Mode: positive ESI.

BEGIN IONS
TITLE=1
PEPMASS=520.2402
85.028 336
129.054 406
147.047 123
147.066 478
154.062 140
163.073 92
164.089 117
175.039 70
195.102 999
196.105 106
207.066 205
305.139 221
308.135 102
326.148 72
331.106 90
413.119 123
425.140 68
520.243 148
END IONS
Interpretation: Fragment formulas: 195.102 C11H15O3+, 147.066 C6H11O4+. Tentatively C=CCc1cc(OC)c(OC2OC(COC3OC(C)C(O)C(O)C3O)C(O)C(O)C2O)c(OC)c1 or a related isomer (C23H34O12, [M+NH4]+). (p = 0.51). RT = 2.8 min.
Chance of each structure for C23H34O12 [M+NH4]+: C=CCc1cc(OC)c(OC2OC(COC3OC(C)C(O)C(O)C3O)C(O)C(O)C2O)c(OC)c1 (0.37) | not listed (0.63)

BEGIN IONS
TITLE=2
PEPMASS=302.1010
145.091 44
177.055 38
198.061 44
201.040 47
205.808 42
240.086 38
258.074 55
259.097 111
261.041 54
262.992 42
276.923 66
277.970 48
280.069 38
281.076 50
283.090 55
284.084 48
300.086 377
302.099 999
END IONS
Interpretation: Precursor loses HNCO to 259.097. Composition C14H17NNaO5+; not identified further. This ion alone may not settle the call. RT = 2.9 min

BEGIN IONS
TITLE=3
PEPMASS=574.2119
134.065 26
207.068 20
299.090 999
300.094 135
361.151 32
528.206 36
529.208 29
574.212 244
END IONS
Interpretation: Ion formula probably C25H36NO14+. (p = 0.82). RT = 2.9 min

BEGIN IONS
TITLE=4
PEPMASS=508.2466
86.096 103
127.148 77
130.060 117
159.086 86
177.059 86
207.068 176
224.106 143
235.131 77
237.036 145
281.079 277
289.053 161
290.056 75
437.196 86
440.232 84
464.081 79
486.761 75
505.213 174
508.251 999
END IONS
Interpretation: By mass alone: 127.148 C9H19+, 86.096 C5H12N+. Often a marker: 86.096 (leucine or isoleucine immonium); isomers are possible. No formula scored well. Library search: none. RT = 3.3 min

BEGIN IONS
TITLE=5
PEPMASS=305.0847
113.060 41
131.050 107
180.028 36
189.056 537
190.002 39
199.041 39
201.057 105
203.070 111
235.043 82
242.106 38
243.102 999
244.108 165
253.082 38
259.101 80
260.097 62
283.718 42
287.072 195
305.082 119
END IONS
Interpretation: Formula candidates: C16H17O4S+ (score 0.55, explains 66%). Under C16H17O4S+: main product ions: 243.102 C15H15O3+, 203.070 C12H11O3+, 189.056 C11H9O3+, 131.050 C9H7O+. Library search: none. RT = 3.5 min

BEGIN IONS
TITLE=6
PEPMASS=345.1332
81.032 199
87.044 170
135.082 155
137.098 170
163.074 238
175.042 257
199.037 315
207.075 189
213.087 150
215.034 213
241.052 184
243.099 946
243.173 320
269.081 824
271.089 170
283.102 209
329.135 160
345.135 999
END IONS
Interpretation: Ion formula probably C19H21O6+. A better scan would help confirm this. RT = 3.9 min

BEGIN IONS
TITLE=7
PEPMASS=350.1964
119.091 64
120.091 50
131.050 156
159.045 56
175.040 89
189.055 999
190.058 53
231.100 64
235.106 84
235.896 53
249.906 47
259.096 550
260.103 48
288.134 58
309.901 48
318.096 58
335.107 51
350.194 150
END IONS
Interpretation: Ion formula probably C19H28NO5+. A better scan would help confirm this. (p = 0.81). RT = 4.3 min

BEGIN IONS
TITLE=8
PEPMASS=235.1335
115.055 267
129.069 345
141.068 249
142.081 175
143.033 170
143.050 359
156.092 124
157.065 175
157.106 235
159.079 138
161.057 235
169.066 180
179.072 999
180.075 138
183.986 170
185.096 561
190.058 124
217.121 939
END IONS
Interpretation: Precursor loses C4H8 to 179.072. Fragment formulas: 185.096 C13H13O+, 179.072 C10H11O3+. Composition C14H19O3+; not identified further. RT = 4.4 min

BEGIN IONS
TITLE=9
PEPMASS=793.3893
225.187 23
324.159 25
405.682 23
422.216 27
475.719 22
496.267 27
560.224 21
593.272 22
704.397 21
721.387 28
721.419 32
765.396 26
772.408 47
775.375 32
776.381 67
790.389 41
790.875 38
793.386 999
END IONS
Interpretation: Precursor loses CO to 765.396. No formula scored well. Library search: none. RT = 4.5 min

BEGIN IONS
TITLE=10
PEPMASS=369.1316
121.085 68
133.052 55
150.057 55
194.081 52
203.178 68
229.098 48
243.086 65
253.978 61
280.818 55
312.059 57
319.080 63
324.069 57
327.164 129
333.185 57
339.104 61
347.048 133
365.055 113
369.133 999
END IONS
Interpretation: Ion formula probably C19H22NaO6+. This ion alone may not settle the call. RT = 4.5 min

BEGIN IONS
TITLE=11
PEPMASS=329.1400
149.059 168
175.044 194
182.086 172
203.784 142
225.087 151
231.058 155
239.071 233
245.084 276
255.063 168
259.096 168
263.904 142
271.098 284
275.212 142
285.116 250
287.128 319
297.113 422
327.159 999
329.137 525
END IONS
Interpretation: Precursor loses CH4O to 297.113, C2H2O to 287.128. Ion formula probably C19H21O5+. A better scan would help confirm this. Some main peaks are unassigned, so the spectrum may be mixed. RT = 4.5 min

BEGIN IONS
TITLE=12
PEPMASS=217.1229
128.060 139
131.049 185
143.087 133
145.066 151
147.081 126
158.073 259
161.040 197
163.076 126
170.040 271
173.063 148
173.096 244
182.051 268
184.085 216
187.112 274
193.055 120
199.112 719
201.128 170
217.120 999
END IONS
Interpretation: Precursor loses H2O to 199.112, CH2O to 187.112. By mass alone: 143.087 C11H11+. No formula scored well. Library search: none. RT = 4.6 min

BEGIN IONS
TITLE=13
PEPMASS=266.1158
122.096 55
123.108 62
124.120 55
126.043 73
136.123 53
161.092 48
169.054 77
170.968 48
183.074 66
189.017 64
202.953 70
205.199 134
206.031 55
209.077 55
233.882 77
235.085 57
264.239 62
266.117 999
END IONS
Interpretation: Composition C15H17NNaO2+; not identified further. This ion alone may not settle the call. RT = 4.9 min

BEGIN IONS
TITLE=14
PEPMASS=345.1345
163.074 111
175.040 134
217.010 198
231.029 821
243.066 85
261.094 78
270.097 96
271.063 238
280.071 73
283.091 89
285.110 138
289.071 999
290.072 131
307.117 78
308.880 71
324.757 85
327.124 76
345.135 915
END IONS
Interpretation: Precursor loses C4H8 to 289.071. Ion formula probably C19H21O6+. A better scan would help confirm this. (p = 0.81). RT = 5.1 min

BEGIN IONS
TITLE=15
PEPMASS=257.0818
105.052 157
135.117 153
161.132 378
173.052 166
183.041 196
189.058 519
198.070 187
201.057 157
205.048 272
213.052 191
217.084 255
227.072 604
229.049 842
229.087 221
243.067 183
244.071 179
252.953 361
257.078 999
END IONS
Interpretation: Precursor loses CO to 229.087, CH2O to 227.072. No formula scored well. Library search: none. RT = 5.1 min

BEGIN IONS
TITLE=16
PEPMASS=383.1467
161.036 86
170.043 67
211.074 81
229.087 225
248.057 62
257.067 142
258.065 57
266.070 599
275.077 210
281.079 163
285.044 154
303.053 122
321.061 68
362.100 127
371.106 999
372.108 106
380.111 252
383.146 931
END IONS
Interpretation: Ion formula probably C22H23O6+. A better scan would help confirm this. Some main peaks are unassigned, so the spectrum may be mixed. RT = 5.6 min

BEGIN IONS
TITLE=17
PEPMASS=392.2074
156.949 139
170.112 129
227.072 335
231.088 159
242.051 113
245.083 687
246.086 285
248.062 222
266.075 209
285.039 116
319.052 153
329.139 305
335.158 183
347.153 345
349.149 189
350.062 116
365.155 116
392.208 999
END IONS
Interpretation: Precursor loses C2H7N to 347.153. Ion formula probably C21H30NO6+. A better scan would help confirm this. RT = 5.9 min

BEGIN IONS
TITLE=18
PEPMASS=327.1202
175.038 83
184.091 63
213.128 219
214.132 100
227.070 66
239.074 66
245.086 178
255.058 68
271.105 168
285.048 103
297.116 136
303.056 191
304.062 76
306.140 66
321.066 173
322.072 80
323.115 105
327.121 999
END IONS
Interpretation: Ion formula probably C17H20NaO5+. A better scan would help confirm this. RT = 6.0 min

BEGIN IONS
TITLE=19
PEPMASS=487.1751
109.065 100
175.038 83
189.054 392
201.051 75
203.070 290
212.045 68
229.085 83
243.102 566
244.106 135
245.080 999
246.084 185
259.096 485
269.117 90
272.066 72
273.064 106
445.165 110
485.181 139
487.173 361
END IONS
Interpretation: Precursor loses C2H2O to 445.165. Peaks explained: 245.080 C14H13O4+, 243.102 C15H15O3+. Ion C29H27O7+, likely [M+H]+ of C29H26O7; structure open. (p = 0.86). RT = 6.5 min

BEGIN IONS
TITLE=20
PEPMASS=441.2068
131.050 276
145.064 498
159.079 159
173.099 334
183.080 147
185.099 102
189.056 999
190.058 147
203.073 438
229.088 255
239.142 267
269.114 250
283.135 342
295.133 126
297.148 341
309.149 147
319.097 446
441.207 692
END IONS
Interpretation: Reads as calcium adduct ion (CaC17H39NO7S+). (p = 0.61). RT = 6.6 min

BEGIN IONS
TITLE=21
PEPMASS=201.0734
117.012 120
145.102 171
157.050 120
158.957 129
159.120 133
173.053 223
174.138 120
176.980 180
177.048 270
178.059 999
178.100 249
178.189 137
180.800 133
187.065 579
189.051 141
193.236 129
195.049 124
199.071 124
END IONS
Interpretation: No formula scored well. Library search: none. RT = 6.7 min

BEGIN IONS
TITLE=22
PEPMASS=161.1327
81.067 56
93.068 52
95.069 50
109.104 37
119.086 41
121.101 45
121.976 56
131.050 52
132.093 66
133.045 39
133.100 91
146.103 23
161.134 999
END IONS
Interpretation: Precursor loses C3H6 to 119.086. Composition C12H17+; not identified further. A better scan would help confirm this. RT = 7.0 min

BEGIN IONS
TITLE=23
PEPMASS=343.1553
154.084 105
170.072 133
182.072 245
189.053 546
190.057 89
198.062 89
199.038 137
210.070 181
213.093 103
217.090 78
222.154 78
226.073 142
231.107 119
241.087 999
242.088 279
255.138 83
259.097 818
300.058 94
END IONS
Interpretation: Ion C20H23O5+, likely [M+H]+ of C20H22O5; structure open. A better scan would help confirm this. (p = 0.74). RT = 7.1 min

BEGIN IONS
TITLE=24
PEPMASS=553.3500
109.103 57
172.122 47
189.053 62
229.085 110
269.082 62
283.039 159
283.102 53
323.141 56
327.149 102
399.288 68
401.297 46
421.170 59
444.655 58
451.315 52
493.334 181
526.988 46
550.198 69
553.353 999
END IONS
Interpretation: Ion formula probably C32H50NaO6+. A better scan would help confirm this. RT = 7.2 min

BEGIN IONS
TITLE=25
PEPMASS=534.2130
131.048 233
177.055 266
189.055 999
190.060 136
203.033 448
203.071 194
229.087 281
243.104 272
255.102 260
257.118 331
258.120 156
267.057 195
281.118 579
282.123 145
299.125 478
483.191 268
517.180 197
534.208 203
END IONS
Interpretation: Ion formula probably C30H32NO8+. This ion alone may not settle the call. (p = 0.68). RT = 7.2 min

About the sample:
Organism: Citrus sinensis
Instrument: maXis 4G
Preparation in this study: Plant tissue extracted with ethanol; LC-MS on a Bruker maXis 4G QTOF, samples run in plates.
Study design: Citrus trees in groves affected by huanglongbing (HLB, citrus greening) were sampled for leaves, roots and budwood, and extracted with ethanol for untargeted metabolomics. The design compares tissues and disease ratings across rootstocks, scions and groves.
Run details: health: Survivor; strain: Parson Brown; genotype: rootstock: Sour Orange; hlb disease rating: 2.5; material: Roots
Title: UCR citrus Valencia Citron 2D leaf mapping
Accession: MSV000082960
